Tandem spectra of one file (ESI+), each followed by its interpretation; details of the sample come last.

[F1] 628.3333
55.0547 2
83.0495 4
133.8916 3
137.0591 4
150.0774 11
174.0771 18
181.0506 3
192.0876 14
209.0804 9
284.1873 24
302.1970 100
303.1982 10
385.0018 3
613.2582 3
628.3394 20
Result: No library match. Formula candidates: C32H46N5O8+, score 0.10. Low-mass fragments fit 174.0771 C8H8N5+, 150.0774 C6H8N5+. Elutes at 4.4 min.

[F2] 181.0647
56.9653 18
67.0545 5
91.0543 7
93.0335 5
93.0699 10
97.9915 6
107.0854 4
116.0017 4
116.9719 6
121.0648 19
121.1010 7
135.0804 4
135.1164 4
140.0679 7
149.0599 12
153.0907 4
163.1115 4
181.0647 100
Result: Ion formula probably C13H9O+. Elutes at 4.5 min.

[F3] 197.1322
79.0545 5 C6H7+
81.0336 11
81.0700 16 C6H9+
91.0544 22 C7H7+
95.0854 6 C7H11+
105.0700 6 C8H9+ (loss of C7H8)
109.0646 18
113.9635 14
115.9642 6
119.0855 5 C9H11+ (loss of C6H6)
133.1011 6 C10H13+ (loss of C5H4)
137.0595 32
141.0697 16 C11H9+ (loss of C4H8)
155.0851 19 C12H11+ (loss of C3H6)
165.0545 15
169.1015 19 C13H13+ (loss of C2H4)
182.1089 11 C14H14+•
197.1326 100 C15H17+ precursor
Result: Ion formula C15H17+; adduct and structure open. Estimated probability 0.99. Elutes at 4.5 min.

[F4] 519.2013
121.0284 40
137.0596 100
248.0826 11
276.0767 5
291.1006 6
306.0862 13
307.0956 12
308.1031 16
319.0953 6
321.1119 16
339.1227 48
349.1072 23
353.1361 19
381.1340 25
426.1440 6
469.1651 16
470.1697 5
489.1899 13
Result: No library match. No formula scored well. Neutral losses: CH2O to 489.1899. Elutes at 4.5 min.

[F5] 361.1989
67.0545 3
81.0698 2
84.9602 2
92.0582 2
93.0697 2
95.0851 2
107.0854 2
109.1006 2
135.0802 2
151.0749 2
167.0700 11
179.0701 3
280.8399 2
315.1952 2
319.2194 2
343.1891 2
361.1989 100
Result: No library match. Formula candidates: C19H30NaO5+, score 0.08. Neutral losses: H2O to 343.1891. Low-mass fragments fit 135.0802 C9H11O+, 107.0854 C8H11+, 95.0851 C7H11+, 93.0697 C7H9+, 81.0698 C6H9+, 67.0545 C5H7+. Elutes at 4.5 min.

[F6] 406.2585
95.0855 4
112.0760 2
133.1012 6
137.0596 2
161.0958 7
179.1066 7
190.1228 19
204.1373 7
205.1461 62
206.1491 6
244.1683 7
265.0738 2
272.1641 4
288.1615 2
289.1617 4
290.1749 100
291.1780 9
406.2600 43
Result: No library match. Formula candidates: C23H36NO5+, score 0.76. Assuming C23H36NO5+: main product ions: 290.1749 C17H24NO3+, 204.1373 C13H18NO+, 190.1228 C12H16NO+, 179.1066 C11H15O2+, 161.0958 C11H13O+, 133.1012 C10H13+. Elutes at 4.6 min.

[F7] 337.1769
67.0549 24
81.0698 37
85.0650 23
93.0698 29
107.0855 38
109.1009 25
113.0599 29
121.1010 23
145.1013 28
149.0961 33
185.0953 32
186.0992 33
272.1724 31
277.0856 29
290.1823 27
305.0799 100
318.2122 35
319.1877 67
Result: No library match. No formula scored well. Low-mass fragments fit 149.0961 C10H13O+, 145.1013 C11H13+, 121.1010 C9H13+, 113.0599 C6H9O2+, 109.1009 C8H13+, 107.0855 C8H11+, 93.0698 C7H9+, 85.0650 C5H9O+, 81.0698 C6H9+. Elutes at 4.6 min.

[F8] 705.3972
306.3678 4
326.9477 4
337.1765 33 C20H26NaO3+
338.1796 4
355.1873 60 C20H28NaO4+
356.1925 7
373.0493 4
373.1983 100 C20H30NaO5+
374.2007 8
471.7828 4
Result: Ion formula probably C40H58NaO9+. Another ion of the same compound would help confirm this. Estimated probability 0.81. Elutes at 4.6 min.

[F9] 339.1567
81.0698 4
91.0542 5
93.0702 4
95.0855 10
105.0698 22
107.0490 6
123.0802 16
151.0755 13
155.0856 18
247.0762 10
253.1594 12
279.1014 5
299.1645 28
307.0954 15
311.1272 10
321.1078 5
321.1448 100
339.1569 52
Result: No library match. No formula scored well. Low-mass fragments fit 155.0856 C12H11+, 151.0755 C9H11O2+, 123.0802 C8H11O+, 107.0490 C7H7O+, 105.0698 C8H9+, 95.0855 C7H11+. Elutes at 4.6 min.

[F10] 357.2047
67.0546 1 C5H7+
81.0703 1 C6H9+
93.0699 1 C7H9+
95.0856 1 C7H11+
97.1013 1 C7H13+
109.1012 1 C8H13+
125.0962 1 C8H13O+
133.1013 1 C10H13+
137.0601 1 C8H9O2+
149.0597 1 C9H9O2+
277.0860 1
289.0872 1
297.1128 1
307.0934 1
321.1136 1
325.1067 1
339.1938 5 C20H28NaO3+ (loss of H2O)
357.2044 100 C20H30NaO4+ precursor
Result: Ion formula probably C20H30NaO4+. Another ion of the same compound would help confirm this. Estimated probability 0.57. Elutes at 4.6 min.

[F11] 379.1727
67.0604 2
69.0703 2 C5H9+
81.0701 3 C6H9+
95.0852 3 C7H11+
179.0683 5 C8H12NaO3+
191.0679 4 C9H12NaO3+
195.0982 8 C9H16NaO3+
207.0626 19 C9H12NaO4+
211.0936 4 C9H16NaO4+
225.0716 2
237.0717 2
249.1092 4 C12H18NaO4+
263.0878 4
315.1541 2
325.8029 3
333.2020 5
379.1714 100 C18H28NaO7+ precursor
Result: Ion formula probably C18H28NaO7+. Estimated probability 0.74. Elutes at 4.7 min.

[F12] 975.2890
69.0338 5 C4H5O+
105.0336 100 C7H5O+
107.0491 37 C7H7O+
118.0391 5
127.0388 7 C6H7O3+
133.0259 42 C6H6NaO2+
135.0415 9 C6H8NaO2+
162.0288 25 C7H7NaO3+•
179.0316 44 C7H8NaO4+
255.0627 16 C13H12NaO4+
273.0721 6
277.2028 5
289.0669 17
335.0720 7
430.1219 8
447.1251 5 C20H24NaO10+
541.1656 7 C35H25O6+
551.1577 5 C20H32NaO16+
Result: Ion formula probably C47H52NaO21+. Estimated probability 0.56. Elutes at 4.7 min.

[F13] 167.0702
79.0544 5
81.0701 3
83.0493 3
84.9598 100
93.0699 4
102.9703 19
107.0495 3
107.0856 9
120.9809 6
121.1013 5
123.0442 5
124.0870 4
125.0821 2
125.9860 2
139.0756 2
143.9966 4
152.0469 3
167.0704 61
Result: Ion C9H11O3+, likely [M+H]+ of C9H10O3; structure open. Some main peaks are unassigned, so the spectrum may be mixed. Elutes at 4.7 min.

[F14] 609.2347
121.0279 7 C7H5O2+
131.0494 8 C9H7O+
133.0638 8
137.0600 7 C8H9O2+
161.0598 27 C10H9O2+
163.0752 12 C10H11O2+
167.0705 92 C9H11O3+
171.1497 6
173.0587 9
175.0760 7 C11H11O2+
177.0551 9 C10H9O3+
181.0495 90 C9H9O4+
191.0703 100 C11H11O3+
192.0737 11
205.0860 7 C12H13O3+
233.0821 8
577.2057 39 C32H33O10+ (loss of CH4O)
578.2162 9
Result: Ion formula probably C33H37O11+. Estimated probability 0.51. Elutes at 4.7 min.

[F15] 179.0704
55.0184 18 C3H3O+
56.9652 100
67.0546 20 C5H7+
79.0547 15 C6H7+
91.0544 46 C7H7+ (loss of C3H4O3)
93.0700 17 C7H9+ (loss of C3H2O3)
97.9915 41
105.0700 31 C8H9+ (loss of C2H2O3)
116.0022 22
119.0491 72 C8H7O+ (loss of C2H4O2)
119.0856 35
133.1012 53
147.0442 76 C9H7O2+ (loss of CH4O)
151.0752 25 C9H11O2+ (loss of CO)
155.9750 17
161.0598 18 C10H9O2+ (loss of H2O)
161.0962 21
179.0689 57 C10H11O3+ precursor
Result: Ion C10H11O3+, likely [M+H]+ of C10H10O3; structure open. Estimated probability 0.93. Elutes at 4.8 min.
Possible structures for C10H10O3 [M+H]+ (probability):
  Coniferyl aldehyde, COc1cc(C=CC=O)ccc1O 0.18
  3-(3-hydroxy-4-methoxyphenyl)prop-2-enal, COc1ccc(C=CC=O)cc1O 0.05
  Methyl 4-hydroxycinnamate, COC(=O)C=Cc1ccc(O)cc1 0.05
  something else 0.72

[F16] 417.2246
107.0491 3
145.0650 2
167.0704 72 C9H11O3+
168.0739 4
173.0595 8 C11H9O2+
181.0495 41 C9H9O4+
182.0513 2
191.0705 12 C11H11O3+
195.0646 2
199.1483 2
233.0808 5 C13H13O4+
235.0957 2
339.1938 7 C20H28NaO3+ (loss of C2H6O3)
357.2032 6 C20H30NaO4+ (loss of C2H4O2)
387.1476 2
399.2134 25 C22H32NaO5+ (loss of H2O)
400.2178 2
417.2253 100 C22H34NaO6+ precursor
Result: Ion formula probably C22H34NaO6+. Another ion of the same compound would help confirm this. Estimated probability 0.71. Elutes at 4.8 min.

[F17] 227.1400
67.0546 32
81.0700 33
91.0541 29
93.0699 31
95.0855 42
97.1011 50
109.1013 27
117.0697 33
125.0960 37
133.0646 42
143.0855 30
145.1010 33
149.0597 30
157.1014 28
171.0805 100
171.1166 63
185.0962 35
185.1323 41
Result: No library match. No formula scored well. Low-mass fragments fit 171.1166 C13H15+, 157.1014 C12H13+, 145.1010 C11H13+, 125.0960 C8H13O+, 117.0697 C9H9+, 109.1013 C8H13+, 97.1011 C7H13+, 95.0855 C7H11+, 93.0699 C7H9+, 91.0541 C7H7+, 81.0700 C6H9+, 67.0546 C5H7+. Often a marker: 91.0541 (benzyl or tropylium); isomers are possible. Elutes at 4.8 min.

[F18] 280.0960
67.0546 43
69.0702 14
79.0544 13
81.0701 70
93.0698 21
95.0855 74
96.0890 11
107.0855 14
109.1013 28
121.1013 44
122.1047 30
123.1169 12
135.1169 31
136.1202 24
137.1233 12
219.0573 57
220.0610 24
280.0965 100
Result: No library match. No formula scored well. Low-mass fragments fit 123.1169 C9H15+, 121.1013 C9H13+, 109.1013 C8H13+, 107.0855 C8H11+, 95.0855 C7H11+, 93.0698 C7H9+, 81.0701 C6H9+, 79.0544 C6H7+, 69.0702 C5H9+, 67.0546 C5H7+. Elutes at 4.8 min.

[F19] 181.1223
56.9653 78
67.0546 28 C5H7+
79.0545 23 C6H7+
81.0700 21 C6H9+
91.0542 22 C7H7+ (loss of C4H10O2)
93.0699 36 C7H9+ (loss of C4H8O2)
97.9914 22
107.0858 30 C8H11+ (loss of C3H6O2)
116.0016 15
116.9720 100
121.0648 54 C8H9O+ (loss of C3H8O)
121.1013 59 C9H13+ (loss of C2H4O2)
135.1167 24 C10H15+ (loss of CH2O2)
139.9886 26
140.0681 39
149.0600 30
163.1116 17 C11H15O+ (loss of H2O)
181.1209 24 C11H17O2+ precursor
Result: Ion formula C11H17O2+; adduct and structure open. Estimated probability 0.99. Elutes at 4.8 min.
Possible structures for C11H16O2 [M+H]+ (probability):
  Dihydroactinidiolide, CC1(C)CCCC2(C)OC(=O)C=C12 0.05
  O=C1CC2CCCC3CCCC32O1 0.05
  5,6,7a-trimethyl-3,3a,4,7-tetrahydro-1-benzofuran-2-one, CC1=C(C)CC2(C)OC(=O)CC2C1 0.03
  something else 0.87

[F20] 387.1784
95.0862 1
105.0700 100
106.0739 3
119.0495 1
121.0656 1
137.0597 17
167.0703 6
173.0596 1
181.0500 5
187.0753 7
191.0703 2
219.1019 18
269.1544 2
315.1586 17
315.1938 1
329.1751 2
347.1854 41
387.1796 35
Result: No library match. No formula scored well. Low-mass fragments fit 167.0703 C9H11O3+, 137.0597 C8H9O2+, 105.0700 C8H9+. Elutes at 4.8 min.

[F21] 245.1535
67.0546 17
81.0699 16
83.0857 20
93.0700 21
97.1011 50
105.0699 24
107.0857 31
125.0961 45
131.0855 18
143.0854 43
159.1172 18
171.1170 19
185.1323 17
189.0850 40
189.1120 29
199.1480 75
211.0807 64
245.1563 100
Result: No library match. No formula scored well. Neutral losses: CH2O2 to 199.1480, C2H4O2 to 185.1323. Low-mass fragments fit 171.1170 C13H15+, 159.1172 C12H15+, 143.0854 C11H11+, 131.0855 C10H11+, 125.0961 C8H13O+, 107.0857 C8H11+, 105.0699 C8H9+, 97.1011 C7H13+, 93.0700 C7H9+, 83.0857 C6H11+, 81.0699 C6H9+, 67.0546 C5H7+. Elutes at 4.9 min.

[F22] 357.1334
55.0183 17 C3H3O+
67.0544 12 C5H7+
73.0469 13
91.0574 40
137.0596 100 C8H9O2+
149.0595 18 C9H9O2+
161.0593 16 C10H9O2+
175.0757 14 C11H11O2+
177.0546 20 C10H9O3+
203.0699 75 C12H11O3+
215.0695 50 C13H11O3+
277.0851 34 C18H13O3+ (loss of C2H8O3)
294.0876 14
307.0959 15 C19H15O4+ (loss of CH6O2)
309.1114 32 C19H17O4+ (loss of CH4O2)
327.1221 15 C19H19O5+ (loss of CH2O)
339.1933 20
357.1318 65 C20H21O6+ precursor
Result: Ion formula probably C20H21O6+. Estimated probability 0.80. Elutes at 5.0 min.
Possible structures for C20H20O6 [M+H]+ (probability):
  Balanophonin, COc1cc(C2Oc3c(OC)cc(C=CC=O)cc3C2CO)ccc1O 0.22
  something else 0.78

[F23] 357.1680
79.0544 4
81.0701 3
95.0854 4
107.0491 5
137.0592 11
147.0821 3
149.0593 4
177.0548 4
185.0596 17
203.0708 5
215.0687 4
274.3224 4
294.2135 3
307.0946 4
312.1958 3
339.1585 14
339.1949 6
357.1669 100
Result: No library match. No formula scored well. Neutral losses: H2O to 339.1585. Low-mass fragments fit 107.0491 C7H7O+, 95.0854 C7H11+, 81.0701 C6H9+, 79.0544 C6H7+. Elutes at 5.0 min.

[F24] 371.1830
67.0545 4 C5H7+
95.0854 10 C7H11+
104.0234 4
109.1012 4 C8H13+
121.0284 10 C7H5O2+
123.0808 3 C8H11O+
144.0546 4
167.1074 3 C10H15O2+
173.0574 3 C9H10NaO2+
177.0890 18 C9H14NaO2+
191.1045 5 C10H16NaO2+
258.1232 4
286.1171 46 C15H19NaO4+•
287.1211 4
306.0841 3
338.1101 3
353.1729 10 C20H26NaO4+ (loss of H2O)
371.1829 100 C20H28NaO5+ precursor
Result: Ion formula probably C20H28NaO5+. Estimated probability 0.80. Elutes at 5.0 min.

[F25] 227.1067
91.0543 67 C7H7+
92.0575 6
97.1011 7
103.0543 7 C8H7+
117.0699 43 C9H9+
121.0648 23 C8H9O+
123.0441 8 C7H7O2+
125.0962 7
129.0699 10 C10H9+ (loss of C5H6O2)
131.0857 8 C10H11+ (loss of C5H4O2)
135.0440 8 C8H7O2+ (loss of C7H8)
143.0856 13 C11H11+ (loss of C4H4O2)
149.0598 37 C9H9O2+ (loss of C6H6)
167.0855 12 C13H11+ (loss of C2H4O2)
181.1017 7 C14H13+ (loss of CH2O2)
195.0803 7 C14H11O+ (loss of CH4O)
212.0832 9 C14H12O2+•
227.1071 100 C15H15O2+ precursor
Result: Tentatively Pinosylvin methyl ether, COc1cc(O)cc(C=Cc2ccccc2)c1 (C15H14O2, [M+H]+). Estimated probability 0.63. Elutes at 5.0 min.
Possible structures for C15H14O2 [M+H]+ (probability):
  Pinosylvin methyl ether, COc1cc(O)cc(C=Cc2ccccc2)c1 0.63
  C=C1C(OC)=CC(=O)C1C=Cc1ccccc1 0.04
  5-methoxy-2-[(E)-2-phenylethenyl]phenol, COc1ccc(C=Cc2ccccc2)c(O)c1 0.03
  something else 0.30

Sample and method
Source given for the study: C57BL/6N
Acquired on: Q Exactive
Study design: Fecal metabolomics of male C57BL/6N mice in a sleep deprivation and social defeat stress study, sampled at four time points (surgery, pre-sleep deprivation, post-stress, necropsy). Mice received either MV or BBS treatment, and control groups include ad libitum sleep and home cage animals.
Sample: material: rodent bedding; latitude and longitude as deposited: 42.06 N, 87.67 W; method: C18 reverse phase, positive mode, Q Exactive; time: surgery; extract: methanol-water (1:1)
Dataset: ONR Primary - Stool
MassIVE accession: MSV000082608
